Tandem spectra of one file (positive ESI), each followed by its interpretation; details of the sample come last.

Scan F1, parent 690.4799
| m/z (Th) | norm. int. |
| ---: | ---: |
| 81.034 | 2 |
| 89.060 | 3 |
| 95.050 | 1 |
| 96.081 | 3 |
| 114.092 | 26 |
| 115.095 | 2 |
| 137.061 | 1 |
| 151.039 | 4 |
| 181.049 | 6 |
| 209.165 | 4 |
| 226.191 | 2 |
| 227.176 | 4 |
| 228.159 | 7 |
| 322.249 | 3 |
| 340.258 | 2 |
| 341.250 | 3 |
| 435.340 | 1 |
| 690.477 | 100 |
Tentative composition C35H65N5NaO7+. This ion alone may not settle the call. Estimated probability 0.70. Eluted at 3.3 min.
Peaks:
  81.034 = C5H5O+
  96.081 = C6H10N+
  114.092 = C6H12NO+
  151.039 = C8H7O3+
  209.165 = C12H21N2O+
  226.191 = C12H24N3O+
  227.176 = C12H23N2O2+
  228.159 = C12H22NO3+
  322.249 = C18H32N3O2+
  340.258 = C16H35N3NaO3+
  341.250 = C23H33O2+
  690.477 = C35H65N5NaO7+ (precursor)

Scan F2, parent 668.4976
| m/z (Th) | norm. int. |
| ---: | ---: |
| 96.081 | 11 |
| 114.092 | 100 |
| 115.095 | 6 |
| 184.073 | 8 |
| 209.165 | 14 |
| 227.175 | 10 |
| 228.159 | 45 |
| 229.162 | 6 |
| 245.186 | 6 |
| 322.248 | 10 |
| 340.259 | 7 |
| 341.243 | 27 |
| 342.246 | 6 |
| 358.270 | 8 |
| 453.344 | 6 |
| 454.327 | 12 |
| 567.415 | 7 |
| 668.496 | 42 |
Likely formula C35H65N5O7 ([M+H]+, ion C35H66N5O7+). Estimated probability 0.72. Eluted at 3.3 min.
Candidates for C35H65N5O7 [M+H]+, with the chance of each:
  CCCCC(=O)NCCCCCC(=O)NCCCCCC(=O)NCCCCCC(=O)NCCCCCC(=O)NCCCCCC(=O)O (in silico): 0.07
  CC(C)CC(=O)NCCCCCC(=O)NCCCCCC(=O)NCCCCCC(=O)NCCCCCC(=O)NCCCCCC(=O)O (in silico): 0.03
  not listed: 0.90
Peaks:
  96.081 = C6H10N+
  114.092 = C6H12NO+
  209.165 = C12H21N2O+
  227.175 = C12H23N2O2+
  228.159 = C12H22NO3+
  245.186 = C12H25N2O3+
  322.248 = C18H32N3O2+
  340.259 = C18H34N3O3+
  358.270 = C18H36N3O4+
  453.344 = C24H45N4O4+
  454.327 = C24H44N3O5+
  668.496 = C35H66N5O7+ (precursor)

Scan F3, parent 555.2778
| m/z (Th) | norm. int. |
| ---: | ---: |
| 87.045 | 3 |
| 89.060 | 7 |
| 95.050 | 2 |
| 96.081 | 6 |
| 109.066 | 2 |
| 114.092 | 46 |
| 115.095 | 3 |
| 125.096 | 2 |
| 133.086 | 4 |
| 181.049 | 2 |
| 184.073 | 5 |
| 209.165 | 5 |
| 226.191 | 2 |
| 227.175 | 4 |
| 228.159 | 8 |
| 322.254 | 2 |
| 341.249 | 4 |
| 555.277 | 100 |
Small ions: 125.096 C8H13O+, 114.092 C6H12NO+, 96.081 C6H10N+, 89.060 C4H9O2+, 87.045 C4H7O2+. Eluted at 3.3 min.

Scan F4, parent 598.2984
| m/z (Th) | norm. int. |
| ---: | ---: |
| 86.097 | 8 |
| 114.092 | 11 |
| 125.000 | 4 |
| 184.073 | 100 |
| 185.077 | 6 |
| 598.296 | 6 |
Small ions: 114.092 C6H12NO+, 86.097 C5H12N+. Eluted at 3.3 min.

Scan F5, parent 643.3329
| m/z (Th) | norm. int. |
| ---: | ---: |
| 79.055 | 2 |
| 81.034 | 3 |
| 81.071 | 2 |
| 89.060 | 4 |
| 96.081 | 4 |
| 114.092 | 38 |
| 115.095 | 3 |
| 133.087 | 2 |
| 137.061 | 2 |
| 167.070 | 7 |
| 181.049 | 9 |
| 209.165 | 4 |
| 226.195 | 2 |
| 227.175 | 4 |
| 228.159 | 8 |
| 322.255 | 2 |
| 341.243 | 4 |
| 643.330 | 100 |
Small ions: 114.092 C6H12NO+, 96.081 C6H10N+, 89.060 C4H9O2+, 81.034 C5H5O+. Eluted at 3.4 min.

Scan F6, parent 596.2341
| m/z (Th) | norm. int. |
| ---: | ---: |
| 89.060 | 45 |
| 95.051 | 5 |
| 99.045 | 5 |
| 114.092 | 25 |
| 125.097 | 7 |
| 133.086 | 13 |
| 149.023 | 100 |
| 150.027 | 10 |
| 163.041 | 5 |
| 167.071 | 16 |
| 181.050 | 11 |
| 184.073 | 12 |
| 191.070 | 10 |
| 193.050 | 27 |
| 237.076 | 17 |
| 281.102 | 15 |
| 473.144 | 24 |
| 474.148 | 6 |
Tentative composition C28H38NO13+. Estimated probability 0.79. Eluted at 3.7 min.
Peaks:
  89.060 = C4H9O2+
  125.097 = C8H13O+
  149.023 = C8H5O3+
  167.071 = C9H11O3+
  181.050 = C9H9O4+
  184.073 = C9H12O4+•
  191.070 = C11H11O3+
  193.050 = C10H9O4+
  237.076 = C12H13O5+
  281.102 = C14H17O6+

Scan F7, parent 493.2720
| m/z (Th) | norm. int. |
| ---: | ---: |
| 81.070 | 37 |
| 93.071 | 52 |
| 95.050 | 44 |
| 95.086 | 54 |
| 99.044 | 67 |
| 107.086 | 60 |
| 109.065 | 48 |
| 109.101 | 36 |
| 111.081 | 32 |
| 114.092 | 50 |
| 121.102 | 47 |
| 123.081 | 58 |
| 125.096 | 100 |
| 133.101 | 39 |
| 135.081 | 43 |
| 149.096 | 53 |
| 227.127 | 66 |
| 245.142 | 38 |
Tentative formulas, best first: C26H41N2O5S+, score 0.53. Under C26H41N2O5S+: fragment formulas: 227.127 C12H19O4+, 149.096 C10H13O+, 125.096 C8H13O+, 123.081 C8H11O+, 121.102 C9H13+, 114.092 C6H12NO+, 111.081 C7H11O+, 109.101 C8H13+, 109.065 C7H9O+, 107.086 C8H11+, 99.044 C5H7O2+, 95.086 C7H11+, 95.050 C6H7O+, 93.071 C7H9+, 81.070 C6H9+. Eluted at 4.1 min.

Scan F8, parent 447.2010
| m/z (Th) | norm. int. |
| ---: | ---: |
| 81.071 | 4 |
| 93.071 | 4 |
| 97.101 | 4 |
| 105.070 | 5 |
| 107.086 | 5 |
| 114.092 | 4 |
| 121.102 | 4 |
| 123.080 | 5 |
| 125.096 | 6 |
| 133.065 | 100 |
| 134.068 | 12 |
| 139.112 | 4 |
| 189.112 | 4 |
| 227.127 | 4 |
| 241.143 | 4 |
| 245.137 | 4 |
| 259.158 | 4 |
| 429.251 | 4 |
Composition C24H31O8+; not identified further. This scan alone may not settle the call. Estimated probability 0.93. Eluted at 4.2 min.
Candidates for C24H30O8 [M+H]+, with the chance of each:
  COc1ccc(C2OC3COC(c4ccc(C)c(C)c4)OC3C(C(O)CO)O2)cc1OC: 0.10
  COc1ccc(C2OCC3OC(c4ccc(C)c(C)c4)OC(C(O)CO)C3O2)cc1OC: 0.08
  not listed: 0.82
Peaks:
  97.101 = C7H13+
  105.070 = C8H9+
  107.086 = C8H11+
  123.080 = C8H11O+
  125.096 = C8H13O+
  133.065 = C9H9O+
  139.112 = C9H15O+
  189.112 = C9H17O4+
  241.143 = C13H21O4+

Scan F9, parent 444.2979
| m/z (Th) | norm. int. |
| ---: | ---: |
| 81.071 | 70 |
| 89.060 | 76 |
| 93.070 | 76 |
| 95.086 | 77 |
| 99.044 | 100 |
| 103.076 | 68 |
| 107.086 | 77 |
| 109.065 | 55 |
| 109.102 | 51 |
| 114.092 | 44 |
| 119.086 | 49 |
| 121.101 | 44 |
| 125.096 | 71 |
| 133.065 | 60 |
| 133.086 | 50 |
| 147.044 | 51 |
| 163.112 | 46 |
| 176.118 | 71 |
Tentative composition C23H42NO7+. This scan alone may not settle the call. Estimated probability 0.69. Eluted at 4.3 min.
Peaks:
  81.071 = C6H9+
  89.060 = C4H9O2+
  93.070 = C7H9+
  95.086 = C7H11+
  99.044 = C5H7O2+
  103.076 = C5H11O2+
  107.086 = C8H11+
  109.065 = C7H9O+
  109.102 = C8H13+
  119.086 = C9H11+
  121.101 = C9H13+
  125.096 = C8H13O+
  133.065 = C9H9O+
  147.044 = C9H7O2+
  163.112 = C11H15O+

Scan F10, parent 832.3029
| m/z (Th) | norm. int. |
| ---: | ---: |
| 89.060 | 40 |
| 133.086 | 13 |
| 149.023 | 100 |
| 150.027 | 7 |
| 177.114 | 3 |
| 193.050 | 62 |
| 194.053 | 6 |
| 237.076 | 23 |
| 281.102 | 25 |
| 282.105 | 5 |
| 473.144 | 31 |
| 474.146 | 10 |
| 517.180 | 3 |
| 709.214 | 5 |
Likely formula C40H46O18 ([M+NH4]+, ion C40H50NO18+). Estimated probability 0.82. Eluted at 4.4 min.
Candidates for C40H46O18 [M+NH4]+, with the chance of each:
  O=C(OCCOCCO)c1ccc(C(=O)OCCOCCOC(=O)c2ccc(C(=O)OCCOCCOC(=O)c3ccc(C(=O)OCCOCCO)cc3)cc2)cc1: 0.10
  O=C(OCCOCCO)c1ccccc1C(=O)OCCOCCOC(=O)c1ccccc1C(=O)OCCOCCOC(=O)c1ccccc1C(=O)OCCOCCO (in silico): 0.06
  O=C(OCCOCCOCCO)c1ccccc1C(=O)OCCOC(=O)c1ccccc1C(=O)OCCOC(=O)c1ccccc1C(=O)OCCOCCOCCO (in silico): 0.03
  not listed: 0.81
Peaks:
  89.060 = C4H9O2+
  149.023 = C8H5O3+
  193.050 = C10H9O4+
  237.076 = C12H13O5+
  281.102 = C14H17O6+
  473.144 = C24H25O10+

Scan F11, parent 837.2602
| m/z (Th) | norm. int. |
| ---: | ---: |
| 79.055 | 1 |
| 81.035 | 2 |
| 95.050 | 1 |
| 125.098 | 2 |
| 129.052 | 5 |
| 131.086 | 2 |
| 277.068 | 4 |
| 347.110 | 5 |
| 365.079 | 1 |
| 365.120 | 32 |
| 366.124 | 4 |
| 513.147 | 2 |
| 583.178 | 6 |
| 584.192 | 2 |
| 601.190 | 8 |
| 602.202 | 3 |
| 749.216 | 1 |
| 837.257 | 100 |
Likely formula C40H46O18 ([M+Na]+, ion C40H46NaO18+). This scan alone may not settle the call. Estimated probability 0.86. Eluted at 4.4 min.
Candidates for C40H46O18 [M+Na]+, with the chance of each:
  O=C(OCCOCCO)c1ccccc1C(=O)OCCOCCOC(=O)c1ccccc1C(=O)OCCOCCOC(=O)c1ccccc1C(=O)OCCOCCO (in silico): 0.11
  COCC(O)COC(=O)c1ccccc1C(=O)OCCOCCOC(=O)c1ccccc1C(=O)OCCOCCOC(=O)c1ccccc1C(=O)OCC(O)COC (in silico): 0.03
  not listed: 0.86
Peaks:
  95.050 = C6H7O+
  129.052 = C4H10NaO3+
  131.086 = C10H11+
  277.068 = C12H14NaO6+
  347.110 = C16H20NaO7+
  365.079 = C22H14NaO4+
  365.120 = C16H22NaO8+
  513.147 = C19H29O16+
  583.178 = C28H32NaO12+
  837.257 = C40H46NaO18+ (precursor)

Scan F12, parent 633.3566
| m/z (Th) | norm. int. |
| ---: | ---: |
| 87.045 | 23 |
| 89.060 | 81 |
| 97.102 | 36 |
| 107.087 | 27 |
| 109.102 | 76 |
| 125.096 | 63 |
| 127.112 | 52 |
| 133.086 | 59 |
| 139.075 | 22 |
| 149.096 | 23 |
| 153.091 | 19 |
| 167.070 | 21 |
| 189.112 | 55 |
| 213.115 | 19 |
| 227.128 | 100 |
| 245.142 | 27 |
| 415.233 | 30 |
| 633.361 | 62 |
Small ions: 125.096 C8H13O+, 109.102 C8H13+, 97.102 C7H13+, 89.060 C4H9O2+, 87.045 C4H7O2+. Often a marker: 89.060 (polyethylene glycol unit); isomers are possible. Eluted at 4.4 min.

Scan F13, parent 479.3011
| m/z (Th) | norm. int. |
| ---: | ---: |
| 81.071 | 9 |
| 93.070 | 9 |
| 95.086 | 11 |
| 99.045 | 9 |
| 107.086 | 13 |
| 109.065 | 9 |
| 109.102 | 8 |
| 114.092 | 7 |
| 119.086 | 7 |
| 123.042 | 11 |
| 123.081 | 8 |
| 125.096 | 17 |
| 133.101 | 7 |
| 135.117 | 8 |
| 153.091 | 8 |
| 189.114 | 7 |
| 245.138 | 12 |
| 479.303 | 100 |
Tentative composition C23H44NO9+. What was isolated is the M+1 isotope of that ion. Estimated probability 0.78. Eluted at 4.5 min.

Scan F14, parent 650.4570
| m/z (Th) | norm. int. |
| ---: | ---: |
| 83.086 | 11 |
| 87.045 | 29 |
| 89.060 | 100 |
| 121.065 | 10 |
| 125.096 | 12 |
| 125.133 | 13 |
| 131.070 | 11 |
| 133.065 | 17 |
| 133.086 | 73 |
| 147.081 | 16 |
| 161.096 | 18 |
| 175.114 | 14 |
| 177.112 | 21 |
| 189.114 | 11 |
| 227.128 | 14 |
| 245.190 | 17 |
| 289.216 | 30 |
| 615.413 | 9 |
Small ions: 131.070 C6H11O3+, 125.133 C9H17+, 121.065 C8H9O+, 89.060 C4H9O2+, 87.045 C4H7O2+, 83.086 C6H11+. Often a marker: 89.060 (polyethylene glycol unit); isomers are possible. Eluted at 4.5 min.

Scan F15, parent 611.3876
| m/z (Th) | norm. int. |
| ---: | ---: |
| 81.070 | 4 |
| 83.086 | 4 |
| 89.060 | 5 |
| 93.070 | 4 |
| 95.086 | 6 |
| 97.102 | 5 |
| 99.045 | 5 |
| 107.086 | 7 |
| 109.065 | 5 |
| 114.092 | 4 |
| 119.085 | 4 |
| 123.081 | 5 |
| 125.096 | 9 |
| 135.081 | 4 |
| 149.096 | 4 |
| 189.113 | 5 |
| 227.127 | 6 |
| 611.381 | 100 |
Small ions: 149.096 C10H13O+, 125.096 C8H13O+, 123.081 C8H11O+, 119.085 C9H11+, 114.092 C6H12NO+, 109.065 C7H9O+, 107.086 C8H11+, 99.045 C5H7O2+, 97.102 C7H13+, 95.086 C7H11+, 93.070 C7H9+, 89.060 C4H9O2+, 83.086 C6H11+, 81.070 C6H9+. Often a marker: 89.060 (polyethylene glycol unit); isomers are possible. Eluted at 4.5 min.

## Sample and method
Listed for the study as a whole: Homo sapiens, environmental samples
Acquired on: Orbitrap (Q-Exactive)
Study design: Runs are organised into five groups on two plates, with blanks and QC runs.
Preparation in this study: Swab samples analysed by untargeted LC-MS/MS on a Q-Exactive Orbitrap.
Material: swab
Accession: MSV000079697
